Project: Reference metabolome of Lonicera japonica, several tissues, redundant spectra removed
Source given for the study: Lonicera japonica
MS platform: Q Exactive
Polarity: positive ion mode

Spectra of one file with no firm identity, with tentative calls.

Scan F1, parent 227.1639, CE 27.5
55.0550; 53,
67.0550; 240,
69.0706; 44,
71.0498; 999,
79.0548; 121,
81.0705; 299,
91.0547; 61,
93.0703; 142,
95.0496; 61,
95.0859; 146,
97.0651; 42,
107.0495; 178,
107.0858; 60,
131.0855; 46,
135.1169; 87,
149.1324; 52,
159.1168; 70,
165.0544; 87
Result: Tentatively the lipid FA 12:2;O methyl ester (C13H22O3, [M+H]+). (p = 0.58).
Fragment ions: m/z 55.0550 C4H7+; m/z 67.0550 C5H7+; m/z 69.0706 C5H9+; m/z 71.0498 C4H7O+; m/z 79.0548 C6H7+; m/z 81.0705 C6H9+; m/z 91.0547 C7H7+; m/z 93.0703 C7H9+; m/z 95.0496 C6H7O+; m/z 95.0859 C7H11+; m/z 97.0651 C6H9O+; m/z 107.0495 C7H7O+; m/z 107.0858 C8H11+; m/z 131.0855 C10H11+ loss of C3H12O3; m/z 135.1169 C10H15+ loss of C3H8O3; m/z 149.1324 C11H17+ loss of C2H6O3; m/z 159.1168 C12H15+ loss of CH8O3

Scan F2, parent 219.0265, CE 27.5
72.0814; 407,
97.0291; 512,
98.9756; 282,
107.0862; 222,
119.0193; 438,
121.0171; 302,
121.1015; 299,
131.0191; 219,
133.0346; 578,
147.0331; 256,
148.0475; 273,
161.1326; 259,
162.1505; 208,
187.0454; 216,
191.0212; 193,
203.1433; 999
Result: Low-mass fragments fit 97.0291 C5H5O2+.

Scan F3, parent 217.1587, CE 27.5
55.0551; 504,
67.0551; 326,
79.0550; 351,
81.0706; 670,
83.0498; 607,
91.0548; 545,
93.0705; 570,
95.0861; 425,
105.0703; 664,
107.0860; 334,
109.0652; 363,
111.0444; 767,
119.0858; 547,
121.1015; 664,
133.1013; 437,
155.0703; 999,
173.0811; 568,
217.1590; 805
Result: Composition C15H21O+; not identified further. (p = 1.00).
Fragment ions: m/z 55.0551 C4H7+; m/z 67.0551 C5H7+; m/z 79.0550 C6H7+; m/z 81.0706 C6H9+; m/z 83.0498 C5H7O+; m/z 91.0548 C7H7+; m/z 93.0705 C7H9+; m/z 95.0861 C7H11+; m/z 105.0703 C8H9+; m/z 107.0860 C8H11+; m/z 109.0652 C7H9O+; m/z 119.0858 C9H11+ loss of C6H10O; m/z 121.1015 C9H13+ loss of C6H8O; m/z 133.1013 C10H13+ loss of C5H8O; m/z 217.1590 C15H21O+ precursor

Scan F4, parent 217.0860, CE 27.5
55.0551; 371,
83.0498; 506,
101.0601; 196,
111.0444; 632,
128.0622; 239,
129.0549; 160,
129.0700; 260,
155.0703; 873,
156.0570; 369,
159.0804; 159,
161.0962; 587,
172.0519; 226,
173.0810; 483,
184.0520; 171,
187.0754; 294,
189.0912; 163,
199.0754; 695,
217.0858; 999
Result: Composition C13H13O3+; not identified further. (p = 0.99).
Fragment ions: m/z 55.0551 C4H7+; m/z 83.0498 C5H7O+; m/z 101.0601 C5H9O2+; m/z 111.0444 C6H7O2+; m/z 128.0622 C10H8+•; m/z 129.0549 C6H9O3+ loss of C7H4; m/z 129.0700 C10H9+ loss of C3H4O3; m/z 156.0570 C11H8O+•; m/z 159.0804 C11H11O+ loss of C2H2O2; m/z 161.0962 C11H13O+ loss of C2O2; m/z 172.0519 C11H8O2+•; m/z 184.0520 C12H8O2+•; m/z 187.0754 C12H11O2+ loss of CH2O; m/z 189.0912 C12H13O2+ loss of CO; m/z 199.0754 C13H11O2+ loss of H2O; m/z 217.0858 C13H13O3+ precursor

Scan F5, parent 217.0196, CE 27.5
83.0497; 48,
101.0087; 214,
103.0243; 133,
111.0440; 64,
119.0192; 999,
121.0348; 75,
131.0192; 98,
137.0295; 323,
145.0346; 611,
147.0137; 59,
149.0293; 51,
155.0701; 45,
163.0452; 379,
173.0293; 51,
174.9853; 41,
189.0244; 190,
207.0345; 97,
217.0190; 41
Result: Neutral losses: CO to 189.0244.

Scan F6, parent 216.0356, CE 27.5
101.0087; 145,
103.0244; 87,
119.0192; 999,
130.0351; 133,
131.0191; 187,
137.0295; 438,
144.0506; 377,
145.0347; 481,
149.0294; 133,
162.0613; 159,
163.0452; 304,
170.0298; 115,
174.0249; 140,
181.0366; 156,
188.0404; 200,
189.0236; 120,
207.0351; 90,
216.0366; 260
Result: Reads as magnesium adduct ion (MgC6H10NO6+). (p = 0.53)

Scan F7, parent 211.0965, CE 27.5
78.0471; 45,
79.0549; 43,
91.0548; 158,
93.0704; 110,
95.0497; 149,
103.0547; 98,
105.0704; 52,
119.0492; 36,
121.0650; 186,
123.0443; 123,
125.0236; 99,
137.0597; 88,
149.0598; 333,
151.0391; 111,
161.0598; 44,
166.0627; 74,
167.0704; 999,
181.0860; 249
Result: Ion formula probably C11H15O4+. This spectrum alone may not be enough to confirm it. (p = 0.83).
Candidates for C11H14O4 [M+H]+, with the chance of each: 3-(4-hydroxy-3,5-dimethoxyphenyl)propanal, COc1cc(CCC=O)cc(OC)c1O, p=0.11; other, p=0.89
Fragment ions: m/z 79.0549 C6H7+; m/z 91.0548 C7H7+; m/z 93.0704 C7H9+; m/z 95.0497 C6H7O+; m/z 103.0547 C8H7+; m/z 105.0704 C8H9+; m/z 121.0650 C8H9O+ loss of C3H6O3; m/z 123.0443 C7H7O2+ loss of C4H8O2; m/z 125.0236 C6H5O3+ loss of C5H10O; m/z 137.0597 C8H9O2+ loss of C3H6O2; m/z 149.0598 C9H9O2+ loss of C2H6O2; m/z 151.0391 C8H7O3+ loss of C3H8O; m/z 161.0598 C10H9O2+ loss of CH6O2; m/z 167.0704 C9H11O3+ loss of C2H4O; m/z 181.0860 C10H13O3+ loss of CH2O

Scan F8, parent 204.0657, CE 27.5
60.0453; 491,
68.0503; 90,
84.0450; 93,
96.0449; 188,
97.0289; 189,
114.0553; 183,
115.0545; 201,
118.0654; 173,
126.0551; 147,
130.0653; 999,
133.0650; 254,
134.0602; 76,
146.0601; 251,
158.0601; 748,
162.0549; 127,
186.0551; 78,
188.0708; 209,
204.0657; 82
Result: Ion C11H10NO3+, likely [M+H]+ of C11H9NO3; structure open. (p = 0.85).
Candidates for C11H9NO3 [M+H]+, with the chance of each: Indole-3-pyrubate, O=C(O)C(=O)Cc1c[nH]c2ccccc12, p=0.17; other, p=0.83
Fragment ions: m/z 68.0503 C4H6N+; m/z 84.0450 C4H6NO+; m/z 96.0449 C5H6NO+; m/z 97.0289 C5H5O2+; m/z 115.0545 C9H7+ loss of C2H3NO3; m/z 118.0654 C8H8N+ loss of C3H2O3; m/z 130.0653 C9H8N+ loss of C2H2O3; m/z 133.0650 C9H9O+ loss of C2HNO2; m/z 134.0602 C8H8NO+ loss of C3H2O2; m/z 146.0601 C9H8NO+ loss of C2H2O2; m/z 158.0601 C10H8NO+ loss of CH2O2; m/z 162.0549 C9H8NO2+ loss of C2H2O; m/z 186.0551 C11H8NO2+ loss of H2O; m/z 204.0657 C11H10NO3+ precursor

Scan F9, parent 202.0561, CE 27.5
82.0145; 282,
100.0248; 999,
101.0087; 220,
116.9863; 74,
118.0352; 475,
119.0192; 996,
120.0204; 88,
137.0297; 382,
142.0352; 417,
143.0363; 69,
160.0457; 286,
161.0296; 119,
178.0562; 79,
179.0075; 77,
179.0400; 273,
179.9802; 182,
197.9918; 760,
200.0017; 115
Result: Neutral losses: C2H2O to 160.0457, C2H4O2 to 142.0352.

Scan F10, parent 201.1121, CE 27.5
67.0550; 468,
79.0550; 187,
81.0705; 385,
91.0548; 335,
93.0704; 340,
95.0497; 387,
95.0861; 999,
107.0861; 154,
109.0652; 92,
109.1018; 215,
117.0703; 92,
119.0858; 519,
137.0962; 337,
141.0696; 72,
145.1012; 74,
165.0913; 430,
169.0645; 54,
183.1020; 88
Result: Ion C10H17O4+, likely [M+H]+ of C10H16O4; structure open. (p = 0.83).
Fragment ions: m/z 67.0550 C5H7+; m/z 79.0550 C6H7+; m/z 81.0705 C6H9+; m/z 91.0548 C7H7+; m/z 93.0704 C7H9+; m/z 95.0497 C6H7O+; m/z 95.0861 C7H11+; m/z 107.0861 C8H11+ loss of C2H6O4; m/z 109.0652 C7H9O+ loss of C3H8O3; m/z 109.1018 C8H13+ loss of C2H4O4; m/z 117.0703 C9H9+ loss of CH8O4; m/z 119.0858 C9H11+ loss of CH6O4; m/z 137.0962 C9H13O+ loss of CH2O2 + H2O; m/z 165.0913 C10H13O2+ loss of 2 H2O; m/z 183.1020 C10H15O3+ loss of H2O

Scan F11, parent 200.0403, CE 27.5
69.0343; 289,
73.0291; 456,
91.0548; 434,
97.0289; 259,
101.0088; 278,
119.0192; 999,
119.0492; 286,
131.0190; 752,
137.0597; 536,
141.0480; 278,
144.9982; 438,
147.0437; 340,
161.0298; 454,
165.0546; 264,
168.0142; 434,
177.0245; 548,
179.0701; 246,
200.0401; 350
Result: Neutral losses: CH4O to 168.0142.

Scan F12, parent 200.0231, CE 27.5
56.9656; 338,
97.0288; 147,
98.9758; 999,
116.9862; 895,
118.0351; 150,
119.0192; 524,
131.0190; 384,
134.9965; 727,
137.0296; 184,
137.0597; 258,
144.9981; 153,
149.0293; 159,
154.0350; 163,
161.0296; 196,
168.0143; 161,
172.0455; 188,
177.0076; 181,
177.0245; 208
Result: Reads as calcium adduct ion (CaC6H10NO4+). (p = 0.69)

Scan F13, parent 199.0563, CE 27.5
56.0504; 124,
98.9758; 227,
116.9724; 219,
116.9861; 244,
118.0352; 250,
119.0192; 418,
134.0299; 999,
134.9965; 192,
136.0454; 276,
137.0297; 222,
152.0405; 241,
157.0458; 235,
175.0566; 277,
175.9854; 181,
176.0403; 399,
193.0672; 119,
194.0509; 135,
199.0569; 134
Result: Neutral losses: C2H2O to 157.0458.

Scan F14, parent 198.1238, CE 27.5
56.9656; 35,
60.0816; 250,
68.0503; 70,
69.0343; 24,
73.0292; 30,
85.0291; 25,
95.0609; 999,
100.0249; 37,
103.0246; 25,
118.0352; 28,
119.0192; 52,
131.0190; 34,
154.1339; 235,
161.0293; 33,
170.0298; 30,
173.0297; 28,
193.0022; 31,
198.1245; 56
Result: [M+H]+ of C9H15N3O2; best candidate, uncertain: Hercynine, C[N+](C)(C)C(Cc1cnc[nH]1)C(=O)[O-]. Class: Carboxylic acids and derivatives. (p = 0.68).
Candidates for C9H15N3O2 [M+H]+, with the chance of each: Hercynine, C[N+](C)(C)C(Cc1cnc[nH]1)C(=O)[O-], p=0.68; other, p=0.32
Fragment ions: m/z 60.0816 C3H10N+; m/z 68.0503 C4H6N+; m/z 95.0609 C5H7N2+; m/z 154.1339 C8H16N3+ loss of CO2; m/z 198.1245 C9H16N3O2+ precursor

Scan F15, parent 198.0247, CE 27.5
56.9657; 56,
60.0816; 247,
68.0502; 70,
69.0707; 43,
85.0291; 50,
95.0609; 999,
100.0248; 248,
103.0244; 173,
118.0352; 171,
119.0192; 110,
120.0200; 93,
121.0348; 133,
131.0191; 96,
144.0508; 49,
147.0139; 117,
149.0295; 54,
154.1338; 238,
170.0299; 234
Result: Neutral losses: CO to 170.0299.

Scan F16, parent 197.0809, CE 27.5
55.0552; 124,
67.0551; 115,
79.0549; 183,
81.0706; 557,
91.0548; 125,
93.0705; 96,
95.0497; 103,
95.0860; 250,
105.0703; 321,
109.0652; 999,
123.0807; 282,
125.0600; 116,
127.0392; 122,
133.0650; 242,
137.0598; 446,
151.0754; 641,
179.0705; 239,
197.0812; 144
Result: Ion C10H13O4+, likely [M+H]+ of C10H12O4; structure open. (p = 0.88).
Fragment ions: m/z 55.0552 C4H7+; m/z 67.0551 C5H7+; m/z 79.0549 C6H7+; m/z 81.0706 C6H9+; m/z 91.0548 C7H7+; m/z 93.0705 C7H9+; m/z 95.0497 C6H7O+; m/z 95.0860 C7H11+; m/z 105.0703 C8H9+ loss of C2H4O4; m/z 109.0652 C7H9O+ loss of C3H4O3; m/z 123.0807 C8H11O+ loss of C2H2O3; m/z 125.0600 C7H9O2+ loss of C3H4O2; m/z 127.0392 C6H7O3+ loss of C4H6O; m/z 133.0650 C9H9O+ loss of CH2O2 + H2O; m/z 137.0598 C8H9O2+ loss of C2H4O2; m/z 151.0754 C9H11O2+ loss of CH2O2; m/z 179.0705 C10H11O3+ loss of H2O; m/z 197.0812 C10H13O4+ precursor

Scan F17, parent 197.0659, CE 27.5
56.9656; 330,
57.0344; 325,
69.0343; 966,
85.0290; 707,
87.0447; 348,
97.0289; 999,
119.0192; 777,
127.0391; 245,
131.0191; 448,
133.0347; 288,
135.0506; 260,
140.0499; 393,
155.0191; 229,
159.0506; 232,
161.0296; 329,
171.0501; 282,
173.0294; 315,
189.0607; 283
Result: Ion formula probably C6H13O7+.

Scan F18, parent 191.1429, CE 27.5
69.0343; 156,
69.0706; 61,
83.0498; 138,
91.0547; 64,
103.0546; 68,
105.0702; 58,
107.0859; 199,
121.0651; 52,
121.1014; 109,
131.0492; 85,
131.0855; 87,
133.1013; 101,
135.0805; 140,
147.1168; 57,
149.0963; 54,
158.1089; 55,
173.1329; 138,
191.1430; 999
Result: Ion C13H19O+, likely [M+H]+ of C13H18O; structure open. (p = 0.71).
Candidates for C13H18O [M+H]+, with the chance of each: 4-[(E)-but-2-enylidene]-3,5,5-trimethylcyclohex-2-en-1-one, CC=CC=C1C(C)=CC(=O)CC1(C)C, p=0.28; Damascenone, CC=CC(=O)C1=C(C)C=CCC1(C)C, p=0.26; 1,5,9-trimethylbicyclo[4.3.1]deca-4,8-dien-3-one, CC1=CC(=O)CC2(C)CC1CC=C2C, p=0.04; 4,8,8a-trimethyl-1,4a,5,6-tetrahydronaphthalen-2-one, CC1=CC(=O)CC2(C)C(C)=CCCC12, p=0.04; 5,5,7-trimethyl-3,4,4a,6-tetrahydronaphthalen-2-one, CC1=CC2=CC(=O)CCC2C(C)(C)C1, p=0.03; other, p=0.35
Fragment ions: m/z 69.0343 C4H5O+; m/z 69.0706 C5H9+; m/z 83.0498 C5H7O+; m/z 91.0547 C7H7+; m/z 103.0546 C8H7+ loss of C5H12O; m/z 105.0702 C8H9+ loss of C5H10O; m/z 107.0859 C8H11+ loss of C5H8O; m/z 121.0651 C8H9O+ loss of C5H10; m/z 121.1014 C9H13+ loss of C4H6O; m/z 131.0855 C10H11+ loss of C3H8O; m/z 133.1013 C10H13+ loss of C3H6O; m/z 135.0805 C9H11O+ loss of C4H8; m/z 147.1168 C11H15+ loss of C2H4O; m/z 149.0963 C10H13O+ loss of C3H6; m/z 158.1089 C12H14+•; m/z 173.1329 C13H17+ loss of H2O; m/z 191.1430 C13H19O+ precursor

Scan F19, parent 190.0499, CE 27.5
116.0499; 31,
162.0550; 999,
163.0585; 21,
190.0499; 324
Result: [M+H]+ of C10H7NO3; best candidate, uncertain: Kynurenic acid, O=C(O)c1cc(=O)c2ccccc2[nH]1. (p = 0.65).
Candidates for C10H7NO3 [M+H]+, with the chance of each: Kynurenic acid, O=C(O)c1cc(=O)c2ccccc2[nH]1, p=0.65; 8-hydroxy-2-quinolinecarboxylic acid, O=C(O)c1ccc2cccc(O)c2n1, p=0.05; other, p=0.30
Fragment ions: m/z 162.0550 C9H8NO2+ loss of CO; m/z 190.0499 C10H8NO3+ precursor

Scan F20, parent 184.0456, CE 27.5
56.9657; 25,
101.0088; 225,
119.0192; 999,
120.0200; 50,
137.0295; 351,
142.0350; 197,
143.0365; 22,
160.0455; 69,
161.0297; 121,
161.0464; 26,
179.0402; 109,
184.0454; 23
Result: Reads as magnesium adduct ion (MgC6H10NO4+). (p = 0.63)

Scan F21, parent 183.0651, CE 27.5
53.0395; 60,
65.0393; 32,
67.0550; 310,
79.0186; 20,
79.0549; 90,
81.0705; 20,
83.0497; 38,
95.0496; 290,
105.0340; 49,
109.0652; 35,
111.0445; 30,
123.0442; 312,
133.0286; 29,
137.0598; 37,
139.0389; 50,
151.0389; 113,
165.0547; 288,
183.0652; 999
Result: Ion C9H11O4+, likely [M+H]+ of C9H10O4; structure open. (p = 0.84).
Fragment ions: m/z 53.0395 C4H5+; m/z 65.0393 C5H5+; m/z 67.0550 C5H7+; m/z 79.0186 C5H3O+; m/z 79.0549 C6H7+; m/z 81.0705 C6H9+; m/z 83.0497 C5H7O+; m/z 95.0496 C6H7O+ loss of C3H4O3; m/z 105.0340 C7H5O+ loss of C2H6O3; m/z 109.0652 C7H9O+ loss of C2H2O3; m/z 111.0445 C6H7O2+ loss of C3H4O2; m/z 123.0442 C7H7O2+ loss of C2H4O2; m/z 133.0286 C8H5O2+ loss of CH6O2; m/z 137.0598 C8H9O2+ loss of CH2O2; m/z 139.0389 C7H7O3+ loss of C2H4O; m/z 151.0389 C8H7O3+ loss of CH4O; m/z 165.0547 C9H9O3+ loss of H2O; m/z 183.0652 C9H11O4+ precursor

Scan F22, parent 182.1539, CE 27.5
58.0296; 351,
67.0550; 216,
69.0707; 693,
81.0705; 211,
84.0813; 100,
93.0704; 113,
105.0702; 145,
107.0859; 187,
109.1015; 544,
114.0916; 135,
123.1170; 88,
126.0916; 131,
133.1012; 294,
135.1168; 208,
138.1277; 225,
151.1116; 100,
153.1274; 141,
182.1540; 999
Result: Ion C11H20NO+, likely [M+H]+ of C11H19NO; structure open. (p = 0.84).
Fragment ions: m/z 58.0296 C2H4NO+; m/z 67.0550 C5H7+; m/z 69.0707 C5H9+; m/z 81.0705 C6H9+; m/z 84.0813 C5H10N+ loss of C6H10O; m/z 93.0704 C7H9+ loss of C4H11NO; m/z 105.0702 C8H9+ loss of C3H11NO; m/z 107.0859 C8H11+ loss of C3H9NO; m/z 109.1015 C8H13+ loss of C3H7NO; m/z 114.0916 C6H12NO+ loss of C5H8; m/z 123.1170 C9H15+ loss of C2H5NO; m/z 126.0916 C7H12NO+ loss of C4H8; m/z 133.1012 C10H13+ loss of CH7NO; m/z 135.1168 C10H15+ loss of CH5NO; m/z 138.1277 C9H16N+ loss of C2H4O; m/z 151.1116 C10H15O+ loss of CH5N; m/z 153.1274 C10H17O+ loss of CH3N; m/z 182.1540 C11H20NO+ precursor

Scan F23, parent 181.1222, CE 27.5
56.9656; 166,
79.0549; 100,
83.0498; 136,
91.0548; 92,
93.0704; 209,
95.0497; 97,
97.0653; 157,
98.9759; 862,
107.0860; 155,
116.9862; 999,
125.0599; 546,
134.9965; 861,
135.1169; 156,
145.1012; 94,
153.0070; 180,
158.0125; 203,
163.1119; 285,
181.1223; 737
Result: Ion C11H17O2+, likely [M+H]+ of C11H16O2; structure open. Some main peaks are unassigned, so the spectrum may be mixed.

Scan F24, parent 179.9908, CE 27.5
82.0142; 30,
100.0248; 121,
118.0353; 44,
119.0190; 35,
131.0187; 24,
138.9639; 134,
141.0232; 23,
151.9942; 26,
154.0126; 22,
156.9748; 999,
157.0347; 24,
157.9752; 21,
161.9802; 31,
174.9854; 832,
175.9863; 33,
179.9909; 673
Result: Reads as inorganic or metal-containing ion. (p = 0.80)

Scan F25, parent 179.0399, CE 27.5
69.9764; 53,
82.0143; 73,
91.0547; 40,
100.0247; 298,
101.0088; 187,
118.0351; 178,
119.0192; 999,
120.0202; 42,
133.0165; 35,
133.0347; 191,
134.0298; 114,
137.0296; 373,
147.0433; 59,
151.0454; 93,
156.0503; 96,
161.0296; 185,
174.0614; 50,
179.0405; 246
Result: Neutral losses: H2O to 161.0296, C2H2O to 137.0296, CH2O2 to 133.0347, C2H4O2 to 119.0192.
